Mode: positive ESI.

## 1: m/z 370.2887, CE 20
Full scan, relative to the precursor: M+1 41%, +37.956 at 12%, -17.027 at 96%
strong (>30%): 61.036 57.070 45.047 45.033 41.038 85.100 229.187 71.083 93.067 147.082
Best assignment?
Low-mass fragments fit 85.100 C6H13+, 71.083 C5H11+, 57.070 C4H9+, 45.033 C2H5O+, 41.038 C3H5+. Retention 25.0 min.

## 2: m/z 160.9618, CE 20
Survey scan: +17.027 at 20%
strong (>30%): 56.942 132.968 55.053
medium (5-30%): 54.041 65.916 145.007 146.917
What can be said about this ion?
Likely inorganic or metal-containing ion. Retention 25.5 min.

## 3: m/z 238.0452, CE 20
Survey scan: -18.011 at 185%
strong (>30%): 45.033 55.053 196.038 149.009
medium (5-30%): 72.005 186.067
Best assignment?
Tentative formulas, best first: C12H7F3NO+, score 0.64; C12H9NNaO3+, score 0.13. If right, neutral C12H6F3NO, [M+H]+. Under C12H7F3NO+: assigned ions: 196.038 C10H5F3N+, 45.033 C2H5O+. Retention 25.7 min.

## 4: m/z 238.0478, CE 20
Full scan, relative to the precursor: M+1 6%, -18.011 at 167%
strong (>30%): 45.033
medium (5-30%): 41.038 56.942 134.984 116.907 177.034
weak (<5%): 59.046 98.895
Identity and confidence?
Tentative formulas, best first: C14H8NO3+, score 0.58. If right, neutral C14H7NO3, [M+H]+. Low-mass fragments fit 45.033 C2H5O+, 41.038 C3H5+. Retention 25.8 min.

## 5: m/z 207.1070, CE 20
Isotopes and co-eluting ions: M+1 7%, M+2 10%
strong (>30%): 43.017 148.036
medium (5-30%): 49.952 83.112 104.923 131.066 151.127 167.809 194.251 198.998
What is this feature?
Losses from the precursor: C3H9N to 148.036. Low-mass fragments fit 43.017 C2H3O+. Retention 25.9 min.

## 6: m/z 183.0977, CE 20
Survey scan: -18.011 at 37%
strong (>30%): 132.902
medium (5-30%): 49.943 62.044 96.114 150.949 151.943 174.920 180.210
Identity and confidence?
Best ion formula, uncertain: C6H11N6O+. Much of the strong signal is not assigned to this ion. Retention 26.0 min.

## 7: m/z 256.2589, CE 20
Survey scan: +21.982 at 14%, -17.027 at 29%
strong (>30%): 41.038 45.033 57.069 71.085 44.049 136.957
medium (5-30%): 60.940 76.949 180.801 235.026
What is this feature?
Tentative formulas, best first: C16H34NO+, score 0.26. Low-mass fragments fit 45.033 C2H5O+, 44.049 C2H6N+, 41.038 C3H5+. Retention 26.1 min.

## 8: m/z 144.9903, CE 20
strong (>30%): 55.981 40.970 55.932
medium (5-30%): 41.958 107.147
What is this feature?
Likely inorganic or metal-containing ion. Retention 26.1 min.

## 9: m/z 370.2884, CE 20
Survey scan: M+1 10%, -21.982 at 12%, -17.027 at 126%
strong (>30%): 61.038 45.034 [C2H5O+] 57.069 [C4H9+]
medium (5-30%): 227.125 [C12H19O4+ loss of C9H21N] 283.262 [C18H35O2+ loss of C3H5NO2] 59.030 73.054 329.055 183.097 117.908
What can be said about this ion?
Best ion formula, uncertain: C21H40NO4+. This scan alone may not settle the call. Retention 26.2 min.

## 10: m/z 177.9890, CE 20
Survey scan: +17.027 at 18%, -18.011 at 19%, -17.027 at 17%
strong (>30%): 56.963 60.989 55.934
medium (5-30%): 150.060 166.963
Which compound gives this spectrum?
Likely inorganic or metal-containing ion. Retention 26.2 min.

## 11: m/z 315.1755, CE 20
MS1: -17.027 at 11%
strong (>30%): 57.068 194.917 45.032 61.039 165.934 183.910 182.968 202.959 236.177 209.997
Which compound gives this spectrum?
Low-mass fragments fit 57.068 C4H9+, 45.032 C2H5O+. Retention 26.4 min.

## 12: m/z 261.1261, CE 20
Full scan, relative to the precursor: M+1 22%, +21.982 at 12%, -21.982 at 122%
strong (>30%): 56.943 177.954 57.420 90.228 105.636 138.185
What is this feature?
Best ion formula, uncertain: C10H22NaO6+. This ion alone may not settle the call. Much of the strong signal is not assigned to this ion. Retention 26.7 min.

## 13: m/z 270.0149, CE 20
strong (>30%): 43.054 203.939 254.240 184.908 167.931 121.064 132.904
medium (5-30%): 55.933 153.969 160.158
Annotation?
Likely inorganic or metal-containing ion. The spectrum may be mixed. Retention 26.9 min.

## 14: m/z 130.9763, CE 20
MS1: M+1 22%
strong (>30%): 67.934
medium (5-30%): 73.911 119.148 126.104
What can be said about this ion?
Likely inorganic or metal-containing ion. Retention 27.1 min.

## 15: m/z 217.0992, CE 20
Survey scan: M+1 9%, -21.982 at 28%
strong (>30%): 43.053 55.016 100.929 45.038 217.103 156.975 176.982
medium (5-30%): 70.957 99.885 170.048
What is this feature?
Low-mass fragments fit 55.016 C3H3O+, 43.053 C3H7+. Retention 27.3 min.

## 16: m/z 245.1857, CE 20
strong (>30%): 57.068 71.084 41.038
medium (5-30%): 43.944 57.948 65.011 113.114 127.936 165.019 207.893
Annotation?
Tentative formulas, best first: C17H25O+, score 0.25; C12H25N2O3+, score 0.16. Low-mass fragments fit 71.084 C5H11+, 57.068 C4H9+, 41.038 C3H5+. Retention 27.3 min.

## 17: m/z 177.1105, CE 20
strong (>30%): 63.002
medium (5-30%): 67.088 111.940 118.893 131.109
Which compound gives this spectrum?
Best ion formula, uncertain: C8H17O4+. Much of the strong signal is not assigned to this ion. Retention 27.4 min.

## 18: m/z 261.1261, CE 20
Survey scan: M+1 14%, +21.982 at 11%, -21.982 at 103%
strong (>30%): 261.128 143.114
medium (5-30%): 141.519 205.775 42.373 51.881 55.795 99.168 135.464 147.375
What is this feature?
Best ion formula, uncertain: C10H22NaO6+. This ion alone may not settle the call. Retention 27.6 min.

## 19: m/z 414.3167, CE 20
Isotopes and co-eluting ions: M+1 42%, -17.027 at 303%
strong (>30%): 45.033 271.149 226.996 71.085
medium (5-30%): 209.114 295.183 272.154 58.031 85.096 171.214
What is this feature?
Low-mass fragments fit 71.085 C5H11+, 45.033 C2H5O+. Retention 27.6 min.

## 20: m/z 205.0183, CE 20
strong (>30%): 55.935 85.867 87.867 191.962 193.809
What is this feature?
Likely inorganic or metal-containing ion. Retention 27.7 min.

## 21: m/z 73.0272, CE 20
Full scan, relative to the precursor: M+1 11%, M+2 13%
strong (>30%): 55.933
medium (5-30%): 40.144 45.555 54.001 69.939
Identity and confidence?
Best ion formula, uncertain: C3H5O2+. Possibly formed in the source. Much of the strong signal is not assigned to this ion. Retention 27.7 min.

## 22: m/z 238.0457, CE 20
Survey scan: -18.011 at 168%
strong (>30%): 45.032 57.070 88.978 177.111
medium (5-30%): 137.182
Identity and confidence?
Tentative formulas, best first: C7H13NO6P+, score 0.29. Low-mass fragments fit 57.070 C4H9+, 45.032 C2H5O+. Retention 28.0 min.

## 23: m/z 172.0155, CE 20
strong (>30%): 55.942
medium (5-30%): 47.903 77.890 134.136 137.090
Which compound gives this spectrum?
Likely inorganic or metal-containing ion. Retention 28.1 min.

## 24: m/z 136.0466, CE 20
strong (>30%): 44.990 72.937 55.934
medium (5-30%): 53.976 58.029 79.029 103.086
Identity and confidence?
Low-mass fragments fit 58.029 C2H4NO+. Retention 28.1 min.

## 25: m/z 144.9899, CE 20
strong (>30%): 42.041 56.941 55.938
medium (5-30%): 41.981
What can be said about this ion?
Likely inorganic or metal-containing ion. Retention 28.2 min.

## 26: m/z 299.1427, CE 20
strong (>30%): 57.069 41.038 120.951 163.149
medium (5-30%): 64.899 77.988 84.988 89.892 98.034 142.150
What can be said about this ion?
Low-mass fragments fit 163.149 C12H19+, 57.069 C4H9+, 41.038 C3H5+. Retention 28.3 min.

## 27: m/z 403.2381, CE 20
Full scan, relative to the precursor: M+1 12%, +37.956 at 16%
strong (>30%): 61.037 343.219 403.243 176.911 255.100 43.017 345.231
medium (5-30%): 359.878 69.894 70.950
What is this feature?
Losses from the precursor: C2H4O2 to 343.219. Low-mass fragments fit 43.017 C2H3O+. Retention 28.3 min.

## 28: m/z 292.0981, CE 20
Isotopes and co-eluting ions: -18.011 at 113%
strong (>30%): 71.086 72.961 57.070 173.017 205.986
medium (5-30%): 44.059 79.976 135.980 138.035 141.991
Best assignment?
Low-mass fragments fit 71.086 C5H11+, 57.070 C4H9+. Retention 28.3 min.

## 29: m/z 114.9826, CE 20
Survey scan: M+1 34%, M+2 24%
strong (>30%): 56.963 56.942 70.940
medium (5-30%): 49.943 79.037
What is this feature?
Likely inorganic or metal-containing ion. Retention 28.3 min.

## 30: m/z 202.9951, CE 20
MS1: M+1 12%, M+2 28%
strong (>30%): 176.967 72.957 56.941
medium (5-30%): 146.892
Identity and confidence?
Likely inorganic or metal-containing ion. Retention 28.4 min.

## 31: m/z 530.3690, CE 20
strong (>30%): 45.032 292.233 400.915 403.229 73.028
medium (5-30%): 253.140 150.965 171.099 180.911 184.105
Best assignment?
Low-mass fragments fit 73.028 C3H5O2+, 45.032 C2H5O+. Retention 29.0 min.

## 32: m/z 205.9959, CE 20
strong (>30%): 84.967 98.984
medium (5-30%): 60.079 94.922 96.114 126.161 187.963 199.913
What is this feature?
Likely inorganic or metal-containing ion. Retention 29.2 min.

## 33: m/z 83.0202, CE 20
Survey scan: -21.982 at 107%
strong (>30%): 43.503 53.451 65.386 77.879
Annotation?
Best ion formula, uncertain: CH4N2NaO+. This ion alone may not settle the call. Much of the strong signal is not assigned to this ion. Retention 29.2 min.

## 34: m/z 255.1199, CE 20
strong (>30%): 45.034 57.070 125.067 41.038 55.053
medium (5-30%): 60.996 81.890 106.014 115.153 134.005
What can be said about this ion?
Low-mass fragments fit 57.070 C4H9+, 55.053 C4H7+, 45.034 C2H5O+, 41.038 C3H5+. The spectrum may be mixed. Retention 29.3 min.

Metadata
Source: Homo sapiens
MS platform: Bruker TIMS tof MS
Material: urine
Extract: untreated raw urine
This injection: chromatography: Reversed phase; Bruker Intensity Solo 1.8 C18-2 (2.1 × 100 mm 1.8 μm 90 Å); sample source: Urine; factor: Metabolite peak Area
Project: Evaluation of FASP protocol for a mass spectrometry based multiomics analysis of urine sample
